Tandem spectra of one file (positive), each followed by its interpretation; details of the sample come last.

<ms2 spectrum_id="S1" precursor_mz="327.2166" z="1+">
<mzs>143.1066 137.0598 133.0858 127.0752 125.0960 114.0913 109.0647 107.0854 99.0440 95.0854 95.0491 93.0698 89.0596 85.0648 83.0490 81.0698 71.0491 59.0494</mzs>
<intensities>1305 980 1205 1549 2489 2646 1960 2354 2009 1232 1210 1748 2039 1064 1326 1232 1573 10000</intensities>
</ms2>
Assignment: Assigned ions: 125.0960 C8H13O+, 109.0647 C7H9O+, 107.0854 C8H11+, 99.0440 C5H7O2+, 93.0698 C7H9+, 59.0494 C3H7O+. Ion C18H31O5+, likely [M+H]+ of C18H30O5; structure open. Observed at 3.8 min.

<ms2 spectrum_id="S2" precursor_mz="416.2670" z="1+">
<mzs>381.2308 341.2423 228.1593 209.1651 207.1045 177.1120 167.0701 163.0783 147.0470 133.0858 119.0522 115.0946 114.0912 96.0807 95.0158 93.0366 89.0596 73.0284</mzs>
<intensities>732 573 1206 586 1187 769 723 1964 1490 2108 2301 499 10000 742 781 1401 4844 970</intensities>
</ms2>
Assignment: Best ion formula, uncertain: C18H42NO7S+. This spectrum alone may not be enough to confirm it. Observed at 3.8 min.

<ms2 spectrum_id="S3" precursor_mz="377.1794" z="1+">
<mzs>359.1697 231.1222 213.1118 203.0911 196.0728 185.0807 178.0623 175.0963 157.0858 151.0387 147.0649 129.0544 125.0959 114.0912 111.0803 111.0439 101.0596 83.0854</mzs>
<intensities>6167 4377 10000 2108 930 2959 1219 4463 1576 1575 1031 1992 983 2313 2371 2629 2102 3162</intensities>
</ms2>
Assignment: Reads as magnesium adduct ion (MgC17H27N3O5+). Observed at 3.9 min.

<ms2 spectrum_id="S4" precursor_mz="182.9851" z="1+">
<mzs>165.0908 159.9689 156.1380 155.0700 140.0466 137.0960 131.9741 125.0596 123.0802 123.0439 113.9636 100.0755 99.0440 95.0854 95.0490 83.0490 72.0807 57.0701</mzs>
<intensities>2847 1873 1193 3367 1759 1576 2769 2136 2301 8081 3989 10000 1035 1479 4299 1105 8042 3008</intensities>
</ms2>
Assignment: Reads as iron adduct ion (FeC5H7N2O2+). This scan alone may not settle the call. Observed at 3.9 min.

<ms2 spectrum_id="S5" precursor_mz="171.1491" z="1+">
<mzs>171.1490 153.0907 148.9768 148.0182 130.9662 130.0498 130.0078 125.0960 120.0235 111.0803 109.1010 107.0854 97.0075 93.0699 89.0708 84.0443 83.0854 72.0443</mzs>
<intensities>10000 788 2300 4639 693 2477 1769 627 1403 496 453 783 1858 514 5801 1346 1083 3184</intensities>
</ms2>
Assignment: Fragments: 89.0708 C3H9N2O+, 84.0443 C4H6NO+, 72.0443 C3H6NO+. Ion C9H19N2O+, likely [M+H]+ of C9H18N2O; structure open. Observed at 3.9 min.

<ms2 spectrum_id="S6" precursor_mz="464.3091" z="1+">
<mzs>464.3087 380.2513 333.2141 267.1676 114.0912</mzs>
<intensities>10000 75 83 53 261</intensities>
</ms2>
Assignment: Peaks explained: 380.2513 C18H35N3NaO4+, 333.2141 C17H30N2NaO3+, 267.1676 C12H24N2NaO3+, 114.0912 C6H12NO+. Ion C23H43N3NaO5+, likely [M+Na]+ of C23H43N3O5; structure open. Class: Carboxylic acids and derivatives. Observed at 3.9 min.

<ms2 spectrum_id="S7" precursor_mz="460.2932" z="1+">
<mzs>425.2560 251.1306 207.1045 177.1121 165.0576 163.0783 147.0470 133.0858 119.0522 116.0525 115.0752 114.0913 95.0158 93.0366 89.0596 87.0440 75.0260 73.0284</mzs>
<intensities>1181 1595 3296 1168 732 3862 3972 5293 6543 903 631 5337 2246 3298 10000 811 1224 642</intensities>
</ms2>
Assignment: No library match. Formula: undetermined. Losses from the precursor: H2O + NH3 to 425.2560. Fragments with one fitting formula: 133.0858 C6H13O3+, 114.0913 C6H12NO+, 89.0596 C4H9O2+, 87.0440 C4H7O2+, 73.0284 C3H5O2+. Observed at 3.9 min.

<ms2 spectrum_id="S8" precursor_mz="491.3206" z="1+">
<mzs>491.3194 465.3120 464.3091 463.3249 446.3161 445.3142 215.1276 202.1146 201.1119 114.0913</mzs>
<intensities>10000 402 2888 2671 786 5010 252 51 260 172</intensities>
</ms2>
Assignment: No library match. Formula: undetermined. Losses from the precursor: HCN to 464.3091, CO to 463.3249, CH2O2 to 445.3142. Observed at 3.9 min.

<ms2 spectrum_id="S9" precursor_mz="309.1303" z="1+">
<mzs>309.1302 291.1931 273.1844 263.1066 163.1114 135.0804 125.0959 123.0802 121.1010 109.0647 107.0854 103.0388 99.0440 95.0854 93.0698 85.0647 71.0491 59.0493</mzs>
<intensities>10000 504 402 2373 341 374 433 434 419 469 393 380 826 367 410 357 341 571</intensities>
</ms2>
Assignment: Main product ions: 109.0647 C7H9O+, 99.0440 C5H7O2+, 59.0493 C3H7O+. Best ion formula, uncertain: C14H22NaO6+. Observed at 3.9 min.

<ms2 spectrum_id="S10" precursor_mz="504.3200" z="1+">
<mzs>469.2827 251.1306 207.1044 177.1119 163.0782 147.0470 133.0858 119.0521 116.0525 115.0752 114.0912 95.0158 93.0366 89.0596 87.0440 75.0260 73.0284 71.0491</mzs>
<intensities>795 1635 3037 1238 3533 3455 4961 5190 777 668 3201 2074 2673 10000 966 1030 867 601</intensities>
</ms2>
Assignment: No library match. Formula: undetermined. Fragments with one fitting formula: 133.0858 C6H13O3+, 114.0912 C6H12NO+, 89.0596 C4H9O2+, 87.0440 C4H7O2+, 73.0284 C3H5O2+. Observed at 4.0 min.

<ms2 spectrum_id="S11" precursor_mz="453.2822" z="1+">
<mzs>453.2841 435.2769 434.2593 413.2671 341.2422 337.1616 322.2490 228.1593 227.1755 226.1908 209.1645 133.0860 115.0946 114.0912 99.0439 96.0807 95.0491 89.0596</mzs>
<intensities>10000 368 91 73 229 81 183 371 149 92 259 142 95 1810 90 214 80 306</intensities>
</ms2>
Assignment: Best ion formula, uncertain: C23H42NaO7+. This scan alone may not settle the call. Observed at 4.0 min.

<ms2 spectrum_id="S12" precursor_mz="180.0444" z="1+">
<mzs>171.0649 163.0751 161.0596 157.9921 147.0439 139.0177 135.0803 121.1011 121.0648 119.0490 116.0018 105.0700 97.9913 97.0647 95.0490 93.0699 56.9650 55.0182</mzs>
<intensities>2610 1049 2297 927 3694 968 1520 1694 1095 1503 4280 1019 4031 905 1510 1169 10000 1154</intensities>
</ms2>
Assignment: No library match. Formula: undetermined. Fragments with one fitting formula: 105.0700 C8H9+, 55.0182 C3H3O+. Observed at 4.0 min.

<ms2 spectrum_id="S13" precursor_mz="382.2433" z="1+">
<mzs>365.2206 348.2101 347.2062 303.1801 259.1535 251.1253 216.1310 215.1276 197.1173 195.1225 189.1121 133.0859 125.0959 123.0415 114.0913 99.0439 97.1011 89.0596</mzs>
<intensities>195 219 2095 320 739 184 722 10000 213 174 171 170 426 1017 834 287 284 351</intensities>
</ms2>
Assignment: Ion formula C17H36NO8+; adduct and structure open. This scan alone may not settle the call. Some main peaks are unassigned, so the spectrum may be mixed. Observed at 4.0 min.

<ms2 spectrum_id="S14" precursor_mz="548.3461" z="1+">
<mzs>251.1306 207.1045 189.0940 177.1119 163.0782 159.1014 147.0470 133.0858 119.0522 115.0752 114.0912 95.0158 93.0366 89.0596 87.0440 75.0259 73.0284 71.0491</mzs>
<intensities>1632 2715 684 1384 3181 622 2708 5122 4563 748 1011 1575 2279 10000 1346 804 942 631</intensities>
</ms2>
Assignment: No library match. Formula: undetermined. Fragments with one fitting formula: 133.0858 C6H13O3+, 114.0912 C6H12NO+, 89.0596 C4H9O2+, 87.0440 C4H7O2+, 73.0284 C3H5O2+. Observed at 4.0 min.

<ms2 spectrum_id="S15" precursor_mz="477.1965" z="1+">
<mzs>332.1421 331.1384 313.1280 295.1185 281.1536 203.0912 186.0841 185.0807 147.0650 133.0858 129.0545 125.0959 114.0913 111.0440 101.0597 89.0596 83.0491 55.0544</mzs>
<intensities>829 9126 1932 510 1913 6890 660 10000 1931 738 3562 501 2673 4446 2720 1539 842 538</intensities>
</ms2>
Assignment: Main product ions: 331.1384 C15H23O8+, 203.0912 C9H15O5+, 185.0807 C9H13O4+. Tentatively O=C(O)CCCCC(=O)OCC(COC(=O)CCCCC(=O)O)OC(=O)CCCCC(=O)O (C21H32O12, [M+H]+). Observed at 4.0 min.
Chance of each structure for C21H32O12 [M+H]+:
  0.69 O=C(O)CCCCC(=O)OCC(COC(=O)CCCCC(=O)O)OC(=O)CCCCC(=O)O
  0.31 other

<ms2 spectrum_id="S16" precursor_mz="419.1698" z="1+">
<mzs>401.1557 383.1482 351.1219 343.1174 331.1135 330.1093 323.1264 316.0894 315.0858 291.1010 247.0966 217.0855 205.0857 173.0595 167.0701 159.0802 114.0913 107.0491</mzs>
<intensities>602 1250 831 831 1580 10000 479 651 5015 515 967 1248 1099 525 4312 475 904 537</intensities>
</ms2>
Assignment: Peaks explained: 383.1482 C22H23O6+, 315.0858 C17H15O6+, 217.0855 C13H13O3+, 167.0701 C9H11O3+. Likely syringaresinol, COc1cc(C2OCC3C(c4cc(OC)c(O)c(OC)c4)OCC23)cc(OC)c1O or a close isomer (C22H26O8, [M+H]+). Observed at 4.1 min.
Chance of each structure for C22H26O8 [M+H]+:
  0.34 syringaresinol, COc1cc(C2OCC3C(c4cc(OC)c(O)c(OC)c4)OCC23)cc(OC)c1O
  0.66 other

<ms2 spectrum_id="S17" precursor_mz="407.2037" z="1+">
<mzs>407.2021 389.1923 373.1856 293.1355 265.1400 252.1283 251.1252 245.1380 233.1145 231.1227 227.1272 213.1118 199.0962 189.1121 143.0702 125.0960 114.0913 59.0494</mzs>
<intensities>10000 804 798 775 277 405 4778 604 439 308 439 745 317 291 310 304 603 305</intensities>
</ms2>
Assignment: Fragment formulas: 389.1923 C20H30NaO6+, 293.1355 C14H22NaO5+, 251.1252 C12H20NaO4+. Ion C20H32NaO7+, likely [M+Na]+ of C20H32O7; structure open. Observed at 4.1 min.

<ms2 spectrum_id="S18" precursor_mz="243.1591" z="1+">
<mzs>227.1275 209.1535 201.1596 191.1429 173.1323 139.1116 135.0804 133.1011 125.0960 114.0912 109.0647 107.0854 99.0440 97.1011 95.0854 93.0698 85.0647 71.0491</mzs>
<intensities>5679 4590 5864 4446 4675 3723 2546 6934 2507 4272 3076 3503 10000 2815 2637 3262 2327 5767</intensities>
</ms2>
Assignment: Assigned ions: 133.1011 C10H13+, 99.0440 C5H7O2+. Ion C13H23O4+, likely [M+H]+ of C13H22O4; structure open. Observed at 4.1 min.

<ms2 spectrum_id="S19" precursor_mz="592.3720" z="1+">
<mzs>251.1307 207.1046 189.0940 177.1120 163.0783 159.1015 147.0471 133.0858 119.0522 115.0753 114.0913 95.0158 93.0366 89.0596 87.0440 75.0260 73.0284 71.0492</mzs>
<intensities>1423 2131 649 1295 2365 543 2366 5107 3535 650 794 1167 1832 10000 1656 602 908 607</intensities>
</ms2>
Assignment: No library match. Formula: undetermined. Fragments with one fitting formula: 133.0858 C6H13O3+, 114.0913 C6H12NO+, 89.0596 C4H9O2+, 87.0440 C4H7O2+, 73.0284 C3H5O2+. Observed at 4.1 min.

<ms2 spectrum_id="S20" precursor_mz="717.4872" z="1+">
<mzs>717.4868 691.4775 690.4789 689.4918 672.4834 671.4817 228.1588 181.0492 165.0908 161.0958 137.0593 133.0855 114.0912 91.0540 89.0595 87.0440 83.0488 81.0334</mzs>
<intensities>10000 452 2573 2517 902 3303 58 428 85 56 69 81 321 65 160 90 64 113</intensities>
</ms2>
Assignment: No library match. Formula candidates: C37H69N2O11+ (86% of fragment height). Losses from the precursor: CO to 689.4918, CH2O2 to 671.4817. Fragments with one fitting formula: 114.0912 C6H12NO+. Observed at 4.1 min.

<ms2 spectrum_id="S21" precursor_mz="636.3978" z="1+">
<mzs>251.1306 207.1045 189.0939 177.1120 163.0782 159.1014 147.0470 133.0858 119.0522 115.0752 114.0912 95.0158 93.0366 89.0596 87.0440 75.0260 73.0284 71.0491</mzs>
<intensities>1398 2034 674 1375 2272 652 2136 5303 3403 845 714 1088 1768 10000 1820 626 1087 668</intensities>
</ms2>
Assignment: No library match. Formula: undetermined. Fragments with one fitting formula: 133.0858 C6H13O3+, 115.0752 C6H11O2+, 89.0596 C4H9O2+, 87.0440 C4H7O2+, 73.0284 C3H5O2+. Observed at 4.1 min.

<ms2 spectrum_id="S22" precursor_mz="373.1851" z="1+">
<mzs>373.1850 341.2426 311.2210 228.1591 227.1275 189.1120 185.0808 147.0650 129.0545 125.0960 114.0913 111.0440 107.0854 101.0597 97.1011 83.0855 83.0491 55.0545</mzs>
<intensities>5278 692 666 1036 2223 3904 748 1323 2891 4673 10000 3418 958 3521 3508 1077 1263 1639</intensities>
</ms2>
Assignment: Ion C18H29O8+, likely [M+H]+ of C18H28O8; structure open. This scan alone may not settle the call. Observed at 4.2 min.

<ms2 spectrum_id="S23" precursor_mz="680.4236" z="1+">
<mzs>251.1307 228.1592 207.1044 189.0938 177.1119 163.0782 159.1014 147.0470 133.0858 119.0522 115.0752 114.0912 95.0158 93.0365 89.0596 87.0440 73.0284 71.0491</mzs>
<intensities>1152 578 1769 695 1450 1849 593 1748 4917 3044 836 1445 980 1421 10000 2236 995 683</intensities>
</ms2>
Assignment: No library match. Formula: undetermined. Fragments with one fitting formula: 133.0858 C6H13O3+, 114.0912 C6H12NO+, 89.0596 C4H9O2+, 87.0440 C4H7O2+, 73.0284 C3H5O2+. Observed at 4.2 min.

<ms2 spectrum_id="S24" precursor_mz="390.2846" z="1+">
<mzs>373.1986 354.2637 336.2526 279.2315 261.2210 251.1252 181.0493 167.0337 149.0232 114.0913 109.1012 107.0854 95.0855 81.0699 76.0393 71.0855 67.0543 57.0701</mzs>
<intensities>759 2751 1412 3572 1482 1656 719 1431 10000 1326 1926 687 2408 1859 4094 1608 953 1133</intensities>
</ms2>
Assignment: Ion C20H40NO6+, likely [M+H]+ of C20H39NO6; structure open. This scan alone may not settle the call. Observed at 4.2 min.
Chance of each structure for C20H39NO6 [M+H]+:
  0.10 O=C(O)CNC(=O)CCCCCCCC(O)C(O)CCCCCCCCO (in silico)
  0.90 other

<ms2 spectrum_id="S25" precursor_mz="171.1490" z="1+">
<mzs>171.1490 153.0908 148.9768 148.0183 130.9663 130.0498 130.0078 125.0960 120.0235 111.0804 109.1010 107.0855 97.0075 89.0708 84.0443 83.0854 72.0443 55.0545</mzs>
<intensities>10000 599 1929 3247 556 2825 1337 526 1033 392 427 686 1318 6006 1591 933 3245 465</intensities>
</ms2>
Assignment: Fragment formulas: 125.0960 C8H13O+, 107.0855 C8H11+, 89.0708 C3H9N2O+, 84.0443 C4H6NO+, 83.0854 C6H11+, 72.0443 C3H6NO+. Ion C9H19N2O+, likely [M+H]+ of C9H18N2O; structure open. Observed at 4.2 min.
Chance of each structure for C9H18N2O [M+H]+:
  0.14 3-Cyclohexyl-1,1-dimethylurea, CN(C)C(=O)NC1CCCCC1
  0.86 other

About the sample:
Source given for the study: built environment
Acquired on: Q Exactive
Run details: surface location: couch_Rarmrest; extract: 50% ethanol; setting: office building; method: C18 positive ESI Q Exactive Plus; material: cloth surface swab
Study: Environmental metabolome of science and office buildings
Tags: built environment
